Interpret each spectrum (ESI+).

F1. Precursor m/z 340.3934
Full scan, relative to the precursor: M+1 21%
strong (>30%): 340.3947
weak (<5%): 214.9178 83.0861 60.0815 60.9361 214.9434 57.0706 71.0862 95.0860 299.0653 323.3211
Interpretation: The ion is C23H50N+. This scan alone may not settle the call. Retention time: 8.2 min.

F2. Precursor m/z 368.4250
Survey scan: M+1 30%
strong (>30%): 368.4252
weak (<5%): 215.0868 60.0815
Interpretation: Best ion formula, uncertain: C25H54N+. Retention time: 8.2 min.

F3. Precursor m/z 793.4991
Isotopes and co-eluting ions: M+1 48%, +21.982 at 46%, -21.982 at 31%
strong (>30%): 337.2736 [C19H38NaO3+] 457.2320 120.9662
medium (5-30%): 359.2564 [C21H36NaO3+] 81.0704 [C6H9+] 60.9822 95.0861 [C7H11+] 171.1498 154.1226
weak (<5%): 67.0549 [C5H7+] 195.0033 [C3H9NaO6P+] 83.0863 [C6H11+] 184.0729 109.1011 [C8H13+]
Interpretation: Best ion formula, uncertain: C42H75NaO10P+. This scan alone may not settle the call. Estimated probability 0.72. Retention time: 8.0 min.

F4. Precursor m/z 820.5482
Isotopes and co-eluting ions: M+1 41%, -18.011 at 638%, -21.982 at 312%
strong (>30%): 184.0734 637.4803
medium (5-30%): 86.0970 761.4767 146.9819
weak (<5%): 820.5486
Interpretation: Precursor loses C3H9N to 761.4767. Small ions: 86.0970 C5H12N+. No formula scored well. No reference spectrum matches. Retention time: 8.3 min.

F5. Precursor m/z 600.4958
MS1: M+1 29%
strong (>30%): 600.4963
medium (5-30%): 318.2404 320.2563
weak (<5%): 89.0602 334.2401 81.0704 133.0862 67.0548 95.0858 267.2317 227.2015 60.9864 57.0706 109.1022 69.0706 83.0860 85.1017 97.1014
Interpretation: Small ions: 133.0862 C6H13O3+, 95.0858 C7H11+, 89.0602 C4H9O2+, 81.0704 C6H9+, 67.0548 C5H7+, 57.0706 C4H9+. Often a marker: 89.0602 (polyethylene glycol unit); isomers are possible. No formula scored well. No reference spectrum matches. Retention time: 8.2 min.

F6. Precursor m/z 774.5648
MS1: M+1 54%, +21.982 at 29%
strong (>30%): 184.0733 [C5H15NO4P+]
medium (5-30%): 86.0969 [C5H12N+]
Interpretation: Ion C42H81NO9P+, likely [M+H]+ of C42H80NO9P; structure open. Class: Glycerophospholipids. Estimated probability 0.84. Retention time: 7.9 min.

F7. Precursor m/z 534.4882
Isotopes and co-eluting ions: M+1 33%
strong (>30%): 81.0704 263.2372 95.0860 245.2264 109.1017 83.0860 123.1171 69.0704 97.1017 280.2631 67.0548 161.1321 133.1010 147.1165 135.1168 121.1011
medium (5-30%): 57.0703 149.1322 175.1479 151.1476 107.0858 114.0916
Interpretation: Tentative formulas, best first: C34H64NO3+ 0.89. If right, neutral C34H63NO3, [M+H]+. Assuming C34H64NO3+: assigned ions: 263.2372 C18H31O+, 245.2264 C18H29+, 175.1479 C13H19+, 161.1321 C12H17+, 149.1322 C11H17+, 147.1165 C11H15+, 135.1168 C10H15+, 133.1010 C10H13+, 123.1171 C9H15+, 121.1011 C9H13+, 114.0916 C6H12NO+, 109.1017 C8H13+, 107.0858 C8H11+, 97.1017 C7H13+, 95.0860 C7H11+, 83.0860 C6H11+, 81.0704 C6H9+, 69.0704 C5H9+, 67.0548 C5H7+, 57.0703 C4H9+. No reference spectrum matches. Retention time: 8.0 min.

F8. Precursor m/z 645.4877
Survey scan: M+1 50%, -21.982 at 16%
strong (>30%): 93.0703 [C7H9+] 79.0548 [C6H7+] 91.0547 [C7H7+] 67.0549 [C5H7+] 81.0704 [C6H9+] 95.0860 [C7H11+] 107.0858 [C8H11+] 105.0701 [C8H9+] 131.0857 [C10H11+] 121.1013 [C9H13+] 119.0859 [C9H11+] 645.4861 [precursor] 117.0700 [C9H9+]
medium (5-30%): 109.1015 [C8H13+] 145.1011 [C11H13+] 135.1169 [C10H15+] 133.1011 [C10H13+] 69.0705 [C5H9+] 55.0549 [C4H7+] 147.1167 [C11H15+] 159.1174 [C12H15+] 129.0700 [C10H9+]
Interpretation: Best ion formula, uncertain: C41H66NaO4+. This ion alone may not settle the call. Estimated probability 0.89. Retention time: 8.3 min.

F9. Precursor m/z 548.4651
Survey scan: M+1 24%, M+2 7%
strong (>30%): 548.4658 [precursor] 320.2560 [C18H35NNaO2+]
medium (5-30%): 214.8069
weak (<5%): 89.0600
Interpretation: Ion C32H63NNaO4+, likely [M+Na]+ of C32H63NO4; structure open. Estimated probability 0.75. Retention time: 7.9 min.
Structure candidates for C32H63NO4 [M+Na]+, most likely first: CCCCCCCCCCCCCC(=O)OC(CCCCCCCCCCC)CC(=O)NCCCCO: 0.07 | 2-(2-tetradecanoyloxyethylamino)ethyl tetradecanoate, CCCCCCCCCCCCCC(=O)OCCNCCOC(=O)CCCCCCCCCCCCC: 0.04 | other: 0.89

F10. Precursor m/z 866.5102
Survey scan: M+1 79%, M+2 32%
strong (>30%): 162.9558 [C2H5KO4P+] 86.0971 [C5H12N+] 807.4355
medium (5-30%): 184.0733 683.4415 60.9850 71.0737 89.0599 105.1237 585.0240 464.4913 102.1281 [C6H16N+]
weak (<5%): 607.8865 645.4908 [C43H65O4+]
Interpretation: Likely the lipid PC 40:9 (C48H78NO8P, [M+K]+). This ion alone may not settle the call. Estimated probability 0.78. Retention time: 8.1 min.

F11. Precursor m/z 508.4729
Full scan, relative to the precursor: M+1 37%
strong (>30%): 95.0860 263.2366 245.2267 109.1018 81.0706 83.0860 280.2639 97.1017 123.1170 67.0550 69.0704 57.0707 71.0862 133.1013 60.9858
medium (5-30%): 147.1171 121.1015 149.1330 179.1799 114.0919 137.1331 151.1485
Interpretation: Small ions: 151.1485 C11H19+, 149.1330 C11H17+, 147.1171 C11H15+, 137.1331 C10H17+, 133.1013 C10H13+, 123.1170 C9H15+, 121.1015 C9H13+, 114.0919 C6H12NO+, 109.1018 C8H13+, 97.1017 C7H13+, 95.0860 C7H11+, 83.0860 C6H11+, 81.0706 C6H9+, 71.0862 C5H11+, 69.0704 C5H9+, 67.0550 C5H7+, 57.0707 C4H9+. No formula scored well. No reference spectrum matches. Retention time: 8.0 min.

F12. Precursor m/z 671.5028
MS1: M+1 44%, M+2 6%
strong (>30%): 91.0547 [C7H7+] 79.0548 [C6H7+] 67.0548 [C5H7+] 119.0858 [C9H11+] 93.0703 [C7H9+] 105.0702 [C8H9+] 81.0703 [C6H9+] 95.0859 [C7H11+] 131.0856 [C10H11+] 117.0697 [C9H9+] 133.1011 [C10H13+] 107.0856 [C8H11+]
medium (5-30%): 145.1012 [C11H13+] 121.1015 [C9H13+] 385.2743 [C25H37O3+] 109.1018 [C8H13+] 55.0548 [C4H7+] 147.1168 [C11H15+] 143.0854 [C11H11+] 69.0704 [C5H9+] 203.1797 [C15H23+] 171.1171 [C13H15+]
Interpretation: Best ion formula, uncertain: C45H67O4+. Retention time: 8.0 min.

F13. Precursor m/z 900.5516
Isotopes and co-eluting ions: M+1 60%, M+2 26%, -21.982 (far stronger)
strong (>30%): 717.4856 146.9820 [C2H5NaO4P+]
medium (5-30%): 86.0971 [C5H12N+] 841.4814 [C49H71NaO8P+] 813.4447 601.5187 [C37H70NaO4+] 513.2380 81.0705 [C6H9+] 603.5337 [C37H72NaO4+] 485.2038 67.0550 [C5H7+] 695.5019
weak (<5%): 95.0863 [C7H11+] 91.0549 [C7H7+]
Interpretation: Likely the lipid PC 44:12 (C52H80NO8P, [M+Na]+). Estimated probability 0.73. Retention time: 8.2 min.

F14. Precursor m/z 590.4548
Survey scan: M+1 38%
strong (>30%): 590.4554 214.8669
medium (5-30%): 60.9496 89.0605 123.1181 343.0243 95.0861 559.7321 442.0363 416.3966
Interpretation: Small ions: 95.0861 C7H11+, 89.0605 C4H9O2+. Often a marker: 89.0605 (polyethylene glycol unit); isomers are possible. No formula scored well. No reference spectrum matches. Retention time: 8.1 min.

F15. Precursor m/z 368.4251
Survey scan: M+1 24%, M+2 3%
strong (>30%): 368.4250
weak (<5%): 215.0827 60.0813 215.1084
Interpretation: Best ion formula, uncertain: C25H54N+. Retention time: 8.0 min.

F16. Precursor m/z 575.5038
strong (>30%): 95.0861 [C7H11+] 81.0705 [C6H9+] 321.2597 320.2564 57.0707 [C4H9+] 67.0550 [C5H7+] 71.0863 [C5H11+] 109.1017 [C8H13+] 83.0863 [C6H11+] 292.2248 69.0707 [C5H9+] 85.1019 [C6H13+] 123.1172 [C9H15+]
medium (5-30%): 214.9298 293.2286 97.1019 [C7H13+] 214.9035 121.1016 [C9H13+] 135.1176 [C10H15+] 93.0706 [C7H9+] 137.1331 [C10H17+] 107.0862 [C8H11+]
Interpretation: Best ion formula, uncertain: C37H67O4+. Estimated probability 0.54. The spectrum may be mixed. Retention time: 8.2 min.

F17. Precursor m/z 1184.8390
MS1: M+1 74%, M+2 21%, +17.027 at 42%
strong (>30%): 224.1645 [C13H22NO2+] 199.1445 [C10H19N2O2+] 298.2132 [C15H28N3O3+] 100.1125 [C6H14N+] 322.2127 156.1022 [C8H14NO2+] 425.3128 675.4848 251.1748 [C12H21N5O+•] 323.2327 [C16H29N5O2+•] 223.1814 [C13H23N2O+] 171.1495 [C9H19N2O+] 142.0865 [C7H12NO2+]
medium (5-30%): 128.1071 [C7H14NO+] 210.1481 [C10H18N4O+•] 194.1174 [C11H16NO2+] 449.3114 114.0912 [C6H12NO+] 86.0969 [C5H12N+] 89.0601 548.3775 397.2810
Interpretation: [M+H]+ of C62H109N11O11; a weak lead is CC=CCC(C)C=C1C(=O)NC(CC)C(=O)N(C)CC(=O)N(C)C(CC(C)C)C(=O)NC(C(C)C)C(=O)N(C)C(CC(C)C)C(=O)NC(C)C(=O)NC(C)C(=O)N(C)C(CC(C)C)C(=O)N(C)C(CC(C)C)C(=O)N(C)C(C(C)C)C(=O)N1C or something close to it. Estimated probability 0.52. Retention time: 8.2 min.
Structure candidates, most likely first: CC=CCC(C)C=C1C(=O)NC(CC)C(=O)N(C)CC(=O)N(C)C(CC(C)C)C(=O)NC(C(C)C)C(=O)N(C)C(CC(C)C)C(=O)NC(C)C(=O)NC(C)C(=O)N(C)C(CC(C)C)C(=O)N(C)C(CC(C)C)C(=O)N(C)C(C(C)C)C(=O)N1C as [M+H]+: 0.21 | CC=CCC(C)C1CC(C)C2C(=O)N(C)C1C(=O)NC(CC)C(=O)N(C)CC(=O)N(C)C(CC(C)C)C(=O)NC(C(C)C)C(=O)N(C)C(CC(C)C)C(=O)NC(C)C(=O)NC(C)C(=O)N(C)C(CC(C)C)C(=O)N(C)C(CC(C)C)C(=O)N2C as [M+H]+: 0.05 | Isocyclosporin A, CC=CCC(C)C1OC(=O)C(C(C)C)N(C)C(=O)C(CC(C)C)N(C)C(=O)C(CC(C)C)N(C)C(=O)C(C)NC(=O)C(C)NC(=O)C(CC(C)C)N(C)C(=O)C(C(C)C)NC(=O)C(CC(C)C)N(C)C(=O)CN(C)C(=O)C(CC)NC(=O)C1NC as [M+H-H2O]+: 0.03 | other: 0.71

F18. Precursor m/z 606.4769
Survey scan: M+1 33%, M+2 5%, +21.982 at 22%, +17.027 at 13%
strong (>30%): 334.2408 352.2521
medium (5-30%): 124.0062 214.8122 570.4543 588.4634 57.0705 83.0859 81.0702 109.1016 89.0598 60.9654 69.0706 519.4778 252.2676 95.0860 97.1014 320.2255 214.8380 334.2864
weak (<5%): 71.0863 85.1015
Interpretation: Ion C33H68NO6S+, likely [M+H]+ of C33H67NO6S; structure open. Retention time: 8.0 min.

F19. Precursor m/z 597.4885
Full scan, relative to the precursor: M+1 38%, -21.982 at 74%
strong (>30%): 81.0704 [C6H9+] 597.4927 [precursor] 67.0549 [C5H7+] 95.0859 [C7H11+] 93.0703 [C7H9+] 121.1012 [C9H13+] 214.8429 79.0547 [C6H7+] 107.0858 [C8H11+] 109.1014 [C8H13+] 135.1169 [C10H15+] 69.0705 [C5H9+]
medium (5-30%): 119.0855 [C9H11+] 123.1173 [C9H15+] 91.0548 [C7H7+] 83.0862 [C6H11+] 133.1012 [C10H13+] 55.0550 [C4H7+] 105.0704 [C8H9+] 60.9563 147.1168 [C11H15+] 161.1328 [C12H17+]
Interpretation: Best ion formula, uncertain: C39H65O4+. Retention time: 7.9 min.

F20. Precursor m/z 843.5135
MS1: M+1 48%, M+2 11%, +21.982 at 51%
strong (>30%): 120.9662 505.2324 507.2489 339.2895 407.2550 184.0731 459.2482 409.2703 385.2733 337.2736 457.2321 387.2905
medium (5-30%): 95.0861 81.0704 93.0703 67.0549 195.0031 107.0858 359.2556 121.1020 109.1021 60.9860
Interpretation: Small ions: 121.1020 C9H13+, 109.1021 C8H13+, 107.0858 C8H11+, 95.0861 C7H11+, 93.0703 C7H9+, 81.0704 C6H9+, 67.0549 C5H7+. No formula scored well. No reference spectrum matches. Retention time: 8.3 min.

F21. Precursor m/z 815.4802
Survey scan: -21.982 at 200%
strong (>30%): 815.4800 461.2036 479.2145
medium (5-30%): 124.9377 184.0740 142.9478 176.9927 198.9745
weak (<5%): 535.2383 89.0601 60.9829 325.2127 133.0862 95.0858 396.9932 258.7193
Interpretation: Small ions: 133.0862 C6H13O3+, 89.0601 C4H9O2+. No formula scored well. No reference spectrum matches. Retention time: 8.1 min.

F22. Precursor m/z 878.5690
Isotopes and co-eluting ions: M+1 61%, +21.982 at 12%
strong (>30%): 184.0733 [C5H15NO4P+]
medium (5-30%): 86.0969 [C5H12N+]
weak (<5%): 125.0001 [C2H6O4P+]
Interpretation: Likely the lipid PC 44:12 (C52H80NO8P, [M+H]+). Estimated probability 0.86. Retention time: 8.2 min.

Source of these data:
Organism or sample type: Mus musculus
Mass spectrometer: Thermo Q Exactive HF-X Orbitrap
Study design: Mice carrying the p53 K316P mutation, which shifts p53 toward the cytoplasm, show higher liver lipid levels. Liver lipidomics compared four wild type and four K316P mutant mice to probe the mechanism.
This injection: material: liver; genotype: wild type; method: reversed phase C18 lipidomics, positive/negative switching; strain: C57BL/6J; extract: water/methanol/MTBE liquid-liquid partition
Data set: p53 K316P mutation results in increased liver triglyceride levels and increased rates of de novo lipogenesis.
